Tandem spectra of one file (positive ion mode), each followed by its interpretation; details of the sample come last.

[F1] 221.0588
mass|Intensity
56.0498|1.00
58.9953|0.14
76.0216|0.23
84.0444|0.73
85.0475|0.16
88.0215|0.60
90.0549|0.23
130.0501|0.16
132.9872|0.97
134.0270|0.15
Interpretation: C7H13N2O4S+; most likely C7H12N2O4S as [M+H]+. No structure assigned. Estimated probability 0.71. Elutes at 1.3 min.
Assigned peaks: m/z 56.0498 C3H6N+; m/z 58.9953 C2H3S+; m/z 76.0216 C2H6NS+; m/z 84.0444 C4H6NO+; m/z 88.0215 C3H6NS+; m/z 90.0549 C3H8NO2+; m/z 130.0501 C5H8NO3+ (loss of C2H5NOS); m/z 134.0270 C4H8NO2S+ (loss of C3H5NO2)
Ranked candidates for C7H12N2O4S [M+H]+: 0.08 CC(=O)SCC(N)C(=O)NCC(=O)O (in silico); 0.07 2-[[(2R)-2-acetamido-3-sulfanylpropanoyl]amino]acetic acid, CC(=O)NC(CS)C(=O)NCC(=O)O; 0.06 NC(CCSC=O)C(=O)NCC(=O)O (in silico); 0.79 something else

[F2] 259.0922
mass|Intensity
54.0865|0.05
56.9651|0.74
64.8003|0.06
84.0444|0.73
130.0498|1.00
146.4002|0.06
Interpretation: Composition C10H15N2O6+; not identified further. Class: Carboxylic acids and derivatives. Estimated probability 1.00. Elutes at 1.7 min.
Assigned peaks: m/z 84.0444 C4H6NO+; m/z 130.0498 C5H8NO3+

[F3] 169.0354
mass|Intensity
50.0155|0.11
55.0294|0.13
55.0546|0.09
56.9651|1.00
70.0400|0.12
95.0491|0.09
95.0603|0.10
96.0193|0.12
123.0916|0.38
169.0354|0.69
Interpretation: Composition C5H5N4O3+; not identified further. Elutes at 1.8 min.

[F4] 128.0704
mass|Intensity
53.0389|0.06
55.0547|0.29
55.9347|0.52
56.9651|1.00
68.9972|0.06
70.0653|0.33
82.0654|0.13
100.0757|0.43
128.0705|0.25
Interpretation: Composition C6H10NO2+; not identified further. May be an in-source fragment. Elutes at 1.9 min.

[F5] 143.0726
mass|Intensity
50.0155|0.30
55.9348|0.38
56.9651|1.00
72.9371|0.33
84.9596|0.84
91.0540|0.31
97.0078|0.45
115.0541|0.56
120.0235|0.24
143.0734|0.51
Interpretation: Fragments with one fitting formula: 115.0541 C9H7+. Elutes at 4.5 min.

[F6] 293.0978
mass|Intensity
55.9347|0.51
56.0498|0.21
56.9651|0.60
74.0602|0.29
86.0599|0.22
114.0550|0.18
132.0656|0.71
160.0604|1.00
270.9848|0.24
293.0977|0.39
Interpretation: Likely EDTA, O=C(O)CN(CCN(CC(=O)O)CC(=O)O)CC(=O)O (C10H16N2O8, [M+H]+). Estimated probability 0.89. Elutes at 5.3 min.
Assigned peaks: m/z 56.0498 C3H6N+; m/z 74.0602 C3H8NO+; m/z 86.0599 C4H8NO+; m/z 114.0550 C5H8NO2+; m/z 132.0656 C5H10NO3+; m/z 160.0604 C6H10NO4+ (*CCN(CC(=O)O)CC(=O)O); m/z 293.0977 C10H17N2O8+ precursor
Ranked candidates for C10H16N2O8 [M+H]+: 0.89 EDTA, O=C(O)CN(CCN(CC(=O)O)CC(=O)O)CC(=O)O; 0.11 something else

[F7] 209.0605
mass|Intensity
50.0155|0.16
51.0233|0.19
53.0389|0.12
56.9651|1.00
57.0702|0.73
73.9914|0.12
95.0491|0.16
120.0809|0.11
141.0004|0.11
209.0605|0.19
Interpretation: Fragments with one fitting formula: 120.0809 C8H10N+, 57.0702 C4H9+, 53.0389 C4H5+, 51.0233 C4H3+. Elutes at 6.2 min.

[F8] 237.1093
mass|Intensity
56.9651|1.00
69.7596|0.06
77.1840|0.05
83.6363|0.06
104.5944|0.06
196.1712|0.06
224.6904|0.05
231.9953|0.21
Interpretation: Ion formula probably C11H18NaO4+. Another ion of the same compound would help confirm this. Much of the strong signal is not assigned to this ion. Elutes at 7.7 min.

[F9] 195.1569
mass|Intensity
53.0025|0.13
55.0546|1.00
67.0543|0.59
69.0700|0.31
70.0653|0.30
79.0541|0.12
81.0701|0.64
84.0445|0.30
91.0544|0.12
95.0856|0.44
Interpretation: Composition C12H20NO+; not identified further. What was isolated is the M+1 isotope of that ion. Estimated probability 0.94. Elutes at 7.7 min.

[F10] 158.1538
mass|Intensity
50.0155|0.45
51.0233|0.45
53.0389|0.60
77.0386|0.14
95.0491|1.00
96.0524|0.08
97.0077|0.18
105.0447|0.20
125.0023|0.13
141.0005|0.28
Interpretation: Ion formula probably C9H20NO+. This spectrum alone may not be enough to confirm it. Much of the strong signal is not assigned to this ion. Elutes at 8.0 min.

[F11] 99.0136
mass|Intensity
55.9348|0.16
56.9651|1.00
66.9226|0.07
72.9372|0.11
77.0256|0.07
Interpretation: Likely inorganic or metal-containing ion. Estimated probability 0.80. Elutes at 8.2 min.

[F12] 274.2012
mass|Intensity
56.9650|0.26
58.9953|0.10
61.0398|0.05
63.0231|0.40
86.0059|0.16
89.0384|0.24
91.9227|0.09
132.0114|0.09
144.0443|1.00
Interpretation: Fragments with one fitting formula: 63.0231 C5H3+. Elutes at 8.3 min.

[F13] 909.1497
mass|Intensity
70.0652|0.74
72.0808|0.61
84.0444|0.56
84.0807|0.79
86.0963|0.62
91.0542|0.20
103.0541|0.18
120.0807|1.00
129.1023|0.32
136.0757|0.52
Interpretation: Fragments with one fitting formula: 136.0757 C8H10NO+, 129.1023 C6H13N2O+, 120.0807 C8H10N+, 103.0541 C8H7+, 91.0542 C7H7+, 86.0963 C5H12N+, 84.0807 C5H10N+, 84.0444 C4H6NO+, 72.0808 C4H10N+, 70.0652 C4H8N+. Elutes at 9.5 min.

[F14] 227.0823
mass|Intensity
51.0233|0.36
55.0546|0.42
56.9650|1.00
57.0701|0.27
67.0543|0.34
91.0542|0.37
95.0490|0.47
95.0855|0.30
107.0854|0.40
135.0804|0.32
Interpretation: Fragments with one fitting formula: 135.0804 C9H11O+, 107.0854 C8H11+, 95.0855 C7H11+, 91.0542 C7H7+, 67.0543 C5H7+, 57.0701 C4H9+, 55.0546 C4H7+, 51.0233 C4H3+. Elutes at 11.8 min.

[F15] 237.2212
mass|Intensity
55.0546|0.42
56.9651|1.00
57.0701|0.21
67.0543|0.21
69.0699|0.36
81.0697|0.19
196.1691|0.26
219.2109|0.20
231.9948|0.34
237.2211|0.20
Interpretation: Composition C16H29O+; not identified further. Another ion of the same compound would help confirm this. Estimated probability 0.95. Elutes at 12.4 min.
Assigned peaks: m/z 55.0546 C4H7+; m/z 57.0701 C4H9+; m/z 67.0543 C5H7+; m/z 69.0699 C5H9+; m/z 81.0697 C6H9+; m/z 219.2109 C16H27+ (loss of H2O); m/z 237.2211 C16H29O+ precursor

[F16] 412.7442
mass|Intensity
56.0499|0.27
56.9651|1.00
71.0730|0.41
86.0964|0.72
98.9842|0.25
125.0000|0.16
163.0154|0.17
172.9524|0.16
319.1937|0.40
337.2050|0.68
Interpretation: Fragments with one fitting formula: 86.0964 C5H12N+, 56.0499 C3H6N+. Elutes at 12.6 min.

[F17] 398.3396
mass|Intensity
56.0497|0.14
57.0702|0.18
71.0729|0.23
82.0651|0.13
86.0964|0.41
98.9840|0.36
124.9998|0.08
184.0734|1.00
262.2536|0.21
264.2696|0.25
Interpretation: Fragments with one fitting formula: 86.0964 C5H12N+, 82.0651 C5H8N+, 57.0702 C4H9+, 56.0497 C3H6N+. Elutes at 15.1 min.

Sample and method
Organism or sample type: Homo sapiens
MS platform: Q Exactive
Clinical group: first episode psychosis
Material: plasma
Data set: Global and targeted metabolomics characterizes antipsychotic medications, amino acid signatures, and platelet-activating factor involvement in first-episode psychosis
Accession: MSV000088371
